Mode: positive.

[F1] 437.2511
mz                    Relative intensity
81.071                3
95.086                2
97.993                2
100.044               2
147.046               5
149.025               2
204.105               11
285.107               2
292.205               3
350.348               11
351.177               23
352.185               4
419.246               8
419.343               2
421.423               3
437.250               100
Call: By mass alone: 95.086 C7H11+, 81.071 C6H9+. Formula: undetermined. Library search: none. tR 4.4 min.

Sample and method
Species: Zea mays
Mass spectrometer: Q-Exactive
Study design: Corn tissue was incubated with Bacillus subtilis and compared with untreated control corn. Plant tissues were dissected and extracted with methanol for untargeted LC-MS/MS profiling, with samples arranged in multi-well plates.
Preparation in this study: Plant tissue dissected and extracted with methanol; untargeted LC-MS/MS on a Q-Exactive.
Material: corn plant tissue
Treatment: untreated control
Extract: methanol
Title: Corn-Bacillus Interaction V
